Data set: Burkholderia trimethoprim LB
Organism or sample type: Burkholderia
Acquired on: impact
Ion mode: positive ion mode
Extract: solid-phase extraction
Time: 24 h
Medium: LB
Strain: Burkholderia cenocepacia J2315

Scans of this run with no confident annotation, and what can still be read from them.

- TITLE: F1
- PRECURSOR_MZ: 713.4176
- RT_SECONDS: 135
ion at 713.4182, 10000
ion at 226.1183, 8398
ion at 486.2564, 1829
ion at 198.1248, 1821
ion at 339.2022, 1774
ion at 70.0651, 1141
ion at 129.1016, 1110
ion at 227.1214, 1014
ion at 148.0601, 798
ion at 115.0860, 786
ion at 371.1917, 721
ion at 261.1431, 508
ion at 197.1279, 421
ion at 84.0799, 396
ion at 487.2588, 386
Tentative composition C32H57N8O10+. (p = 0.59).
Assigned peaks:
m/z 70.0651 C4H8N+
m/z 84.0799 C5H10N+
m/z 115.0860 C5H11N2O+
m/z 129.1016 C6H13N2O+
m/z 148.0601 C5H10NO4+
m/z 197.1279 C10H17N2O2+
m/z 226.1183 C10H16N3O3+
m/z 486.2564 C21H36N5O8+
m/z 713.4182 C32H57N8O10+ precursor

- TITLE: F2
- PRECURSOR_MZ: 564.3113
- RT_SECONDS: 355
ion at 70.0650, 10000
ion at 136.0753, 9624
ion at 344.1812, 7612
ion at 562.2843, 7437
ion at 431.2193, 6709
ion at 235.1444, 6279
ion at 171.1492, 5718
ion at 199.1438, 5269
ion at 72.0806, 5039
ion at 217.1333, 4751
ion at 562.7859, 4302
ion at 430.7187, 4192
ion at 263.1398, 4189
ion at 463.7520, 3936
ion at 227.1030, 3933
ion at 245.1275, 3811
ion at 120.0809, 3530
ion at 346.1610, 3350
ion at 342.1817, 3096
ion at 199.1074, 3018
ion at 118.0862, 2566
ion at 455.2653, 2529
By mass alone: 120.0809 C8H10N+, 118.0862 C5H12NO2+, 72.0806 C4H10N+, 70.0650 C4H8N+. Often a marker: 120.0809 (phenylalanine immonium), 70.0650 (proline immonium); isomers are possible. No formula scored well. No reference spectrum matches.

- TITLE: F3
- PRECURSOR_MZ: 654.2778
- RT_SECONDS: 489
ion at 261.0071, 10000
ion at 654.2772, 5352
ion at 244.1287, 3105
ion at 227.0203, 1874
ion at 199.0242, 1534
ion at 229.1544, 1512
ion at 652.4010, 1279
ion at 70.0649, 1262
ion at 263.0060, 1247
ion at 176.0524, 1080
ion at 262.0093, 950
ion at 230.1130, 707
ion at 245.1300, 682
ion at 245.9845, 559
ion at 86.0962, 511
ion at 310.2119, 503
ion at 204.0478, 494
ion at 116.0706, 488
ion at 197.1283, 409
By mass alone: 86.0962 C5H12N+, 70.0649 C4H8N+. No formula scored well. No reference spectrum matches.

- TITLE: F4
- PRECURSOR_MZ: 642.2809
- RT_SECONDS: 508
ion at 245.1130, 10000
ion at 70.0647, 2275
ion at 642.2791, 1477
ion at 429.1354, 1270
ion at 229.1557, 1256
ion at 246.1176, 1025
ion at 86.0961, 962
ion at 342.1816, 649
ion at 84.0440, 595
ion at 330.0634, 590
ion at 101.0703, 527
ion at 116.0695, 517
By mass alone: 116.0695 C5H10NO2+, 101.0703 C4H9N2O+, 86.0961 C5H12N+, 84.0440 C4H6NO+, 70.0647 C4H8N+. Often a marker: 70.0647 (proline immonium); isomers are possible. Formula candidates: C24H44N5O15+ 0.10. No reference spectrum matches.

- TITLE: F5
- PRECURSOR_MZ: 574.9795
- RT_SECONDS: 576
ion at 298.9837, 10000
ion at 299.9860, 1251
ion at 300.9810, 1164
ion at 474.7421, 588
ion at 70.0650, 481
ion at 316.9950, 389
Likely inorganic or metal-containing ion. (p = 0.80)

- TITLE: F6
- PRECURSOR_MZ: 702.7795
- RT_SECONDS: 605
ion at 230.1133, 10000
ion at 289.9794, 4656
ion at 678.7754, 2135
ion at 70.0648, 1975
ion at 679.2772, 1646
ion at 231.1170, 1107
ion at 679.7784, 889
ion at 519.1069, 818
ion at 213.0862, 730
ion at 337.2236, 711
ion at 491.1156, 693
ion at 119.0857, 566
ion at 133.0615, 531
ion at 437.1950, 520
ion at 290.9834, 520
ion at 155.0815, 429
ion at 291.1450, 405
By mass alone: 119.0857 C9H11+, 70.0648 C4H8N+. Often a marker: 70.0648 (proline immonium); isomers are possible. No formula scored well. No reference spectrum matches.

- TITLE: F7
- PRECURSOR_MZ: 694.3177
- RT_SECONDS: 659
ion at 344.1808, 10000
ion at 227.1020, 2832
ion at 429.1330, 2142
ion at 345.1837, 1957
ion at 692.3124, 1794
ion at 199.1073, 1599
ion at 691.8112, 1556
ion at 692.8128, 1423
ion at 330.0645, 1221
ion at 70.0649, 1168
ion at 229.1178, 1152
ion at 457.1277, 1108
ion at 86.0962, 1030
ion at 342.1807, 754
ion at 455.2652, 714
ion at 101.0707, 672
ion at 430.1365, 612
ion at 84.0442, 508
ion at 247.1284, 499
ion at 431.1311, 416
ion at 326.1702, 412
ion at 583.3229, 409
By mass alone: 101.0707 C4H9N2O+, 86.0962 C5H12N+, 84.0442 C4H6NO+, 70.0649 C4H8N+. No formula scored well. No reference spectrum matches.

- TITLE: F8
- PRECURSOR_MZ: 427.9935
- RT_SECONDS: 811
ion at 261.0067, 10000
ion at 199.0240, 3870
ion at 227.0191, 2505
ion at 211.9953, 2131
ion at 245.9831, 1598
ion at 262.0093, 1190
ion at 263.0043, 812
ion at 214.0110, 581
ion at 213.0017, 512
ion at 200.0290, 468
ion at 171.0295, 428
Formula candidates: C15H11ClN3O8S+ 0.23. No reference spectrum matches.
